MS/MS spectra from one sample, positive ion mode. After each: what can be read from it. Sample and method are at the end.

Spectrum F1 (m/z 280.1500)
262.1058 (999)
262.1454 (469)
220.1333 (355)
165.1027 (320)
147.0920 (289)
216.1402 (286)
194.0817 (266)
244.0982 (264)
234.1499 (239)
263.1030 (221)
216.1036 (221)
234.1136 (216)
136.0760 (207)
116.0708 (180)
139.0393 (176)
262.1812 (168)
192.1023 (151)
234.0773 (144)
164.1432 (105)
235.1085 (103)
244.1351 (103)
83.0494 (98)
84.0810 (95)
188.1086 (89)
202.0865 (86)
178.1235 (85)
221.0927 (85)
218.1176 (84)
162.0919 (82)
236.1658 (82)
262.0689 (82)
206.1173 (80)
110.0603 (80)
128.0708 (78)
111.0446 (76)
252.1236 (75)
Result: By mass alone: 165.1027 C9H13N2O+, 164.1432 C11H18N+, 147.0920 C9H11N2+, 136.0760 C8H10NO+, 128.0708 C6H10NO2+, 116.0708 C5H10NO2+, 110.0603 C6H8NO+, 84.0810 C5H10N+, 83.0494 C5H7O+. Often a marker: 136.0760 (tyrosine immonium); isomers are possible. No formula scored well. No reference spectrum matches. Retention time: 2.1 min.

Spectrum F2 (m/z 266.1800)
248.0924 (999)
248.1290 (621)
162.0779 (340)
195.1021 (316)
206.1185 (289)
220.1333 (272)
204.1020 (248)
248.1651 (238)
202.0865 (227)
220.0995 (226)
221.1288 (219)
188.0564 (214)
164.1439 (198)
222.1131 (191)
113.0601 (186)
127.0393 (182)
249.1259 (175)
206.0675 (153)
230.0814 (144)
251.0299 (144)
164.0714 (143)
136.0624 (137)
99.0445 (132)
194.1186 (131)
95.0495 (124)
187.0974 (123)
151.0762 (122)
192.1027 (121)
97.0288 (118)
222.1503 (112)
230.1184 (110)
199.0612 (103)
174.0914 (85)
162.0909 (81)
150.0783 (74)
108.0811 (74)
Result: No formula scored well. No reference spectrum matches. Retention time: 2.0 min.

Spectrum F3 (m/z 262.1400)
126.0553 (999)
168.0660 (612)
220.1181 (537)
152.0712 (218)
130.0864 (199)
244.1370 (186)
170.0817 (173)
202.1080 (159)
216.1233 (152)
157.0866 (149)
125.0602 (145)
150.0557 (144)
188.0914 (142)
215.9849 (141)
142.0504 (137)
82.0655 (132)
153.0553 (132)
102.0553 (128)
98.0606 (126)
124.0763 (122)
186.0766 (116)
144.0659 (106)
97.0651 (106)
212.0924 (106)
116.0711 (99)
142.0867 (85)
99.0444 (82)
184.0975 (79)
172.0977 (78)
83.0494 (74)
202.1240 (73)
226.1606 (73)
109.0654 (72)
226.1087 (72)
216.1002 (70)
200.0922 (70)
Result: By mass alone: 172.0977 C8H14NO3+, 170.0817 C8H12NO3+, 168.0660 C8H10NO3+, 157.0866 C8H13O3+, 152.0712 C8H10NO2+, 144.0659 C6H10NO3+, 142.0867 C7H12NO2+, 142.0504 C6H8NO3+, 130.0864 C6H12NO2+, 126.0553 C6H8NO2+, 125.0602 C7H9O2+, 124.0763 C7H10NO+, 116.0711 C5H10NO2+, 109.0654 C7H9O+, 102.0553 C4H8NO2+, 99.0444 C5H7O2+, 98.0606 C5H8NO+, 97.0651 C6H9O+, 83.0494 C5H7O+, 82.0655 C5H8N+. No formula scored well. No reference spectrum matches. Retention time: 2.0 min.

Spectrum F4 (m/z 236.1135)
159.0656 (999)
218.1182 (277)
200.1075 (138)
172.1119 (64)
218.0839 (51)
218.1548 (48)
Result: [M+NH4]+ of C9H14O6, probably triacetin, CC(=O)OCC(COC(C)=O)OC(C)=O. Estimated probability 0.80. Retention time: 2.2 min.
Fragment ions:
m/z 159.0656 C7H11O4+ (C2H7NO2 lost)
Structure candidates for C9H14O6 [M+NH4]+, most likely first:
triacetin, CC(=O)OCC(COC(C)=O)OC(C)=O: 0.80
1,1-diacetyloxypropan-2-yl acetate, CC(=O)OC(C)C(OC(C)=O)OC(C)=O: 0.04
not listed: 0.16

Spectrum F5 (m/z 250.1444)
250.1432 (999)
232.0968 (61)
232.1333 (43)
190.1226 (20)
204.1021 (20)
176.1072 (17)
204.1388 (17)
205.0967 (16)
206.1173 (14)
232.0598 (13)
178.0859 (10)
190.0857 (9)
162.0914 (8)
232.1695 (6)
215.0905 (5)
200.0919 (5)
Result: Ion formula C14H20NO3+; adduct and structure open. Estimated probability 1.00. Retention time: 2.1 min.
Fragment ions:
m/z 162.0914 C10H12NO+ (C4H8O2 lost)
m/z 176.1072 C11H14NO+ (C3H6O2 lost)
m/z 178.0859 C10H12NO2+ (C4H8O lost)
m/z 190.0857 C11H12NO2+ (C3H8O lost)
m/z 190.1226 C12H16NO+ (C2H4O2 lost)
m/z 204.1021 C12H14NO2+ (C2H6O lost)
m/z 204.1388 C13H18NO+ (CH2O2 lost)
m/z 206.1173 C12H16NO2+ (C2H4O lost)
m/z 232.1333 C14H18NO2+ (H2O lost)
m/z 250.1432 C14H20NO3+ (precursor)

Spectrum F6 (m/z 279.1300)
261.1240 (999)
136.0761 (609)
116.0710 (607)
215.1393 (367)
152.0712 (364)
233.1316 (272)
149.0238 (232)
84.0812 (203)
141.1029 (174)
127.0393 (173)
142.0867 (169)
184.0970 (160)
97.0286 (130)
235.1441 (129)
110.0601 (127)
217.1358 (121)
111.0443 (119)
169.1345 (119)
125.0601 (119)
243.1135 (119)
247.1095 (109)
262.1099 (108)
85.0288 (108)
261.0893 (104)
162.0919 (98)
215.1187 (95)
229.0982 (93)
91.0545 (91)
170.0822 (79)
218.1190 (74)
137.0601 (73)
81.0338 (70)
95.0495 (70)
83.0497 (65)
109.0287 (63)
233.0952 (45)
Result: By mass alone: 142.0867 C7H12NO2+, 141.1029 C7H13N2O+, 137.0601 C8H9O2+, 136.0761 C8H10NO+, 127.0393 C6H7O3+, 125.0601 C7H9O2+, 116.0710 C5H10NO2+, 111.0443 C6H7O2+, 110.0601 C6H8NO+, 109.0287 C6H5O2+, 97.0286 C5H5O2+, 95.0495 C6H7O+, 91.0545 C7H7+, 85.0288 C4H5O2+, 84.0812 C5H10N+, 81.0338 C5H5O+. Often a marker: 136.0761 (tyrosine immonium), 84.0812 (lysine or pipecolate immonium); isomers are possible. No formula scored well. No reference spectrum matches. Retention time: 2.0 min.

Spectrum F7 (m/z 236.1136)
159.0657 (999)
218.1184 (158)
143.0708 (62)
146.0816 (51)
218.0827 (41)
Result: [M+NH4]+ of C9H14O6, probably triacetin, CC(=O)OCC(COC(C)=O)OC(C)=O. Estimated probability 0.80. Retention time: 2.0 min.
Fragment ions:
m/z 143.0708 C7H11O3+ (C2H7NO3 lost)
m/z 159.0657 C7H11O4+ (C2H7NO2 lost)
Structure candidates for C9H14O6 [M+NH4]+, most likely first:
triacetin, CC(=O)OCC(COC(C)=O)OC(C)=O: 0.80
1,1-diacetyloxypropan-2-yl acetate, CC(=O)OC(C)C(OC(C)=O)OC(C)=O: 0.04
not listed: 0.16

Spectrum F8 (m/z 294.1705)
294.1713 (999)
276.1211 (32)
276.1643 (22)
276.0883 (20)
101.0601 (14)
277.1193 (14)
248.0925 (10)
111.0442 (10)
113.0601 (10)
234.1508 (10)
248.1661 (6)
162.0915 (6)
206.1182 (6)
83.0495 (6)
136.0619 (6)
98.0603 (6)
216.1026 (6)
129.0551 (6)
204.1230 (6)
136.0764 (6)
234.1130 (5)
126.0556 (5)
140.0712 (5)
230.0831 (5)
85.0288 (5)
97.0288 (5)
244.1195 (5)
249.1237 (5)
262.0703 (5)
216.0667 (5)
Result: Best ion formula, uncertain: C16H24NO4+. Retention time: 2.0 min.

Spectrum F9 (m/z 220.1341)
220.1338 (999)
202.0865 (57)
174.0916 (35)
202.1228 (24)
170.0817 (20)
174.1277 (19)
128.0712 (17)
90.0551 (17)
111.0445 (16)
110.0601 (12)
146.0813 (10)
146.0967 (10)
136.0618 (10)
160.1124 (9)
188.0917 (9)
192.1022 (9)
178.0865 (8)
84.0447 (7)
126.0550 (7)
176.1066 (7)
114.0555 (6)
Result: Likely formula C13H17NO2 ([M+H]+, ion C13H18NO2+). Estimated probability 0.71. Retention time: 2.0 min.
Fragment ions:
m/z 84.0447 C4H6NO+
m/z 90.0551 C3H8NO2+
m/z 110.0601 C6H8NO+
m/z 111.0445 C6H7O2+
m/z 114.0555 C5H8NO2+
m/z 126.0550 C6H8NO2+ (C7H10 lost)
m/z 128.0712 C6H10NO2+ (C7H8 lost)
m/z 146.0967 C10H12N+ (C3H6O2 lost)
m/z 160.1124 C11H14N+ (C2H4O2 lost)
m/z 174.0916 C11H12NO+ (C2H6O lost)
m/z 174.1277 C12H16N+ (CH2O2 lost)
m/z 176.1066 C11H14NO+ (C2H4O lost)
m/z 178.0865 C10H12NO2+ (C3H6 lost)
m/z 192.1022 C11H14NO2+ (C2H4 lost)
m/z 202.1228 C13H16NO+ (H2O lost)
m/z 220.1338 C13H18NO2+ (precursor)

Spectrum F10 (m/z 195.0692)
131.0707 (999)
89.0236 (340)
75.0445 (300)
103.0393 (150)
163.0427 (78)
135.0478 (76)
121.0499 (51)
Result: Likely formula C7H14O4S ([M+H]+, ion C7H15O4S+). Estimated probability 0.83. Retention time: 2.1 min.
Fragment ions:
m/z 75.0445 C3H7O2+
m/z 89.0236 C3H5O3+
m/z 103.0393 C4H7O3+ (C3H8OS lost)
m/z 121.0499 C4H9O4+ (C3H6S lost)
m/z 131.0707 C6H11O3+ (CH4OS lost)
m/z 135.0478 C5H11O2S+ (C2H4O2 lost)
m/z 163.0427 C6H11O3S+ (CH4O lost)

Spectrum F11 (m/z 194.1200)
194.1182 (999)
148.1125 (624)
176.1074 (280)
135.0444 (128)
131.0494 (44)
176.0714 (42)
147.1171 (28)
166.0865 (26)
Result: Likely formula C11H15NO2 ([M+H]+, ion C11H16NO2+). Estimated probability 0.88. Retention time: 2.1 min.
Fragment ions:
m/z 131.0494 C9H7O+ (C2H9NO lost)
m/z 135.0444 C8H7O2+ (C3H9N lost)
m/z 148.1125 C10H14N+ (CH2O2 lost)
m/z 166.0865 C9H12NO2+ (C2H4 lost)
m/z 176.1074 C11H14NO+ (H2O lost)
m/z 194.1182 C11H16NO2+ (precursor)

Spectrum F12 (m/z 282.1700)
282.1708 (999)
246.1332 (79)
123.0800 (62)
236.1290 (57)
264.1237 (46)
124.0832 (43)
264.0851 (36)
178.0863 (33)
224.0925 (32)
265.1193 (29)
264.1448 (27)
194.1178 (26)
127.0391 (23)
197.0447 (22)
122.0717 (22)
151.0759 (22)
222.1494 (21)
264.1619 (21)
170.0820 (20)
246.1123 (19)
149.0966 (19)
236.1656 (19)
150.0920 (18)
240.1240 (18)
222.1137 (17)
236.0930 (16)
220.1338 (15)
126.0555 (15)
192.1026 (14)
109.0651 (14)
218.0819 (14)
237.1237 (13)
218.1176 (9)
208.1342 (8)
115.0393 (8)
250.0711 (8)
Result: Likely formula C15H23NO4 ([M+H]+, ion C15H24NO4+). Estimated probability 0.86. Retention time: 2.0 min.
Fragment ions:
m/z 109.0651 C7H9O+
m/z 115.0393 C5H7O3+
m/z 123.0800 C8H11O+
m/z 126.0555 C6H8NO2+
m/z 127.0391 C6H7O3+
m/z 149.0966 C10H13O+
m/z 150.0920 C9H12NO+
m/z 151.0759 C9H11O2+
m/z 170.0820 C8H12NO3+
m/z 178.0863 C10H12NO2+
m/z 192.1026 C11H14NO2+ (C4H10O2 lost)
m/z 194.1178 C11H16NO2+ (C4H8O2 lost)
m/z 208.1342 C12H18NO2+ (C3H6O2 lost)
m/z 218.1176 C13H16NO2+ (C2H8O2 lost)
m/z 220.1338 C13H18NO2+ (C2H6O2 lost)
m/z 222.1137 C12H16NO3+ (C3H8O lost)
m/z 222.1494 C13H20NO2+ (C2H4O2 lost)
m/z 224.0925 C11H14NO4+ (C4H10 lost)
m/z 236.1290 C13H18NO3+ (C2H6O lost)
m/z 236.1656 C14H22NO2+ (CH2O2 lost)
m/z 240.1240 C12H18NO4+ (C3H6 lost)
m/z 282.1708 C15H24NO4+ (precursor)

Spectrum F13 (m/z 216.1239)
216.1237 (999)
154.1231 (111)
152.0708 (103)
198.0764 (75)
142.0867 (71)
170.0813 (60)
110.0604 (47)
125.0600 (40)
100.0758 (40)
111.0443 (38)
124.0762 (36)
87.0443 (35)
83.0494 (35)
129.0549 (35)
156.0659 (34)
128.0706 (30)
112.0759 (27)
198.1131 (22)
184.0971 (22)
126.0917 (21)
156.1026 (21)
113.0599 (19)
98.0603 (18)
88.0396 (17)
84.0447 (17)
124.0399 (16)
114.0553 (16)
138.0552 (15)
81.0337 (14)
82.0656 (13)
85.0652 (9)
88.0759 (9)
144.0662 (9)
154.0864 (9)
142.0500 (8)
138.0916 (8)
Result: Likely formula C10H17NO4 ([M+H]+, ion C10H18NO4+). Estimated probability 0.77. Retention time: 2.1 min.
Fragment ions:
m/z 81.0337 C5H5O+
m/z 82.0656 C5H8N+
m/z 83.0494 C5H7O+
m/z 84.0447 C4H6NO+
m/z 85.0652 C5H9O+
m/z 87.0443 C4H7O2+
m/z 88.0396 C3H6NO2+
m/z 88.0759 C4H10NO+
m/z 98.0603 C5H8NO+
m/z 100.0758 C5H10NO+
m/z 110.0604 C6H8NO+
m/z 111.0443 C6H7O2+
m/z 112.0759 C6H10NO+
m/z 113.0599 C6H9O2+
m/z 114.0553 C5H8NO2+
m/z 124.0762 C7H10NO+ (C3H8O3 lost)
m/z 125.0600 C7H9O2+ (C3H9NO2 lost)
m/z 126.0917 C7H12NO+ (C3H6O3 lost)
m/z 128.0706 C6H10NO2+ (C4H8O2 lost)
m/z 129.0549 C6H9O3+ (C4H9NO lost)
m/z 138.0552 C7H8NO2+ (C3H10O2 lost)
m/z 138.0916 C8H12NO+ (C2H6O3 lost)
m/z 142.0500 C6H8NO3+ (C4H10O lost)
m/z 142.0867 C7H12NO2+ (C3H6O2 lost)
m/z 144.0662 C6H10NO3+ (C4H8O lost)
m/z 152.0708 C8H10NO2+ (C2H8O2 lost)
m/z 154.0864 C8H12NO2+ (C2H6O2 lost)
m/z 154.1231 C9H16NO+ (CH2O3 lost)
m/z 156.0659 C7H10NO3+ (C3H8O lost)
m/z 156.1026 C8H14NO2+ (C2H4O2 lost)
m/z 170.0813 C8H12NO3+ (C2H6O lost)
m/z 184.0971 C9H14NO3+ (CH4O lost)
m/z 198.1131 C10H16NO3+ (H2O lost)
m/z 216.1237 C10H18NO4+ (precursor)

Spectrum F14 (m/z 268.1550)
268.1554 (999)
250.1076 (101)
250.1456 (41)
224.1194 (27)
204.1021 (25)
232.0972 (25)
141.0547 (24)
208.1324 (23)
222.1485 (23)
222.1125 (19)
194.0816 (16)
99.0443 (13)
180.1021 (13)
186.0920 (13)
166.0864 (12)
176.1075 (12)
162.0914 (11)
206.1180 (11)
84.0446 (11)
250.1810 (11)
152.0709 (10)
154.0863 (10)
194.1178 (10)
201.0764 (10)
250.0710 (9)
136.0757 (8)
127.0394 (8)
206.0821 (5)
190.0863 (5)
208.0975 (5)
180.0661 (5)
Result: Ion formula C14H22NO4+; adduct and structure open. Retention time: 2.0 min.

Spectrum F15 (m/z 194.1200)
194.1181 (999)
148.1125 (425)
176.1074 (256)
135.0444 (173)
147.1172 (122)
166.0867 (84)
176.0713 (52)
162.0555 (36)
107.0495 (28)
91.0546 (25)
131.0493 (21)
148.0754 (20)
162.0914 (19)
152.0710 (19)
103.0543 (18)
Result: Likely formula C11H15NO2 ([M+H]+, ion C11H16NO2+). Estimated probability 0.88. Retention time: 2.0 min.
Fragment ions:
m/z 91.0546 C7H7+
m/z 103.0543 C8H7+ (C3H9NO2 lost)
m/z 107.0495 C7H7O+ (C4H9NO lost)
m/z 131.0493 C9H7O+ (C2H9NO lost)
m/z 135.0444 C8H7O2+ (C3H9N lost)
m/z 148.0754 C9H10NO+ (C2H6O lost)
m/z 148.1125 C10H14N+ (CH2O2 lost)
m/z 152.0710 C8H10NO2+ (C3H6 lost)
m/z 162.0914 C10H12NO+ (CH4O lost)
m/z 166.0867 C9H12NO2+ (C2H4 lost)
m/z 176.1074 C11H14NO+ (H2O lost)
m/z 194.1181 C11H16NO2+ (precursor)

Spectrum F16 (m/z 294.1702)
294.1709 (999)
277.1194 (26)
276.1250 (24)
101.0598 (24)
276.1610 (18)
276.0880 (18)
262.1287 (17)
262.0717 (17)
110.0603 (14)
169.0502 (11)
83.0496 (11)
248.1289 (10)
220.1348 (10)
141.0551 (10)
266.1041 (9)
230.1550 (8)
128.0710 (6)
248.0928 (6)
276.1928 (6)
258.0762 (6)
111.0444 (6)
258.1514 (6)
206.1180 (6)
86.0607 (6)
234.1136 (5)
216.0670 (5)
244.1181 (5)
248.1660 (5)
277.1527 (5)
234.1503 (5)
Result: Best ion formula, uncertain: C16H24NO4+. Retention time: 2.2 min.

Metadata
Source given for the study: environmental samples
MS platform: Q Exactive
Preparation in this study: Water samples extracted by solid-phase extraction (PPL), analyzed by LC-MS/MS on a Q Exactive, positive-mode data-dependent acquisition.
Extract: solid-phase extraction (PPL)
Material: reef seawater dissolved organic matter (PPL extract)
Setting: coral reef, Moorea
Dataset: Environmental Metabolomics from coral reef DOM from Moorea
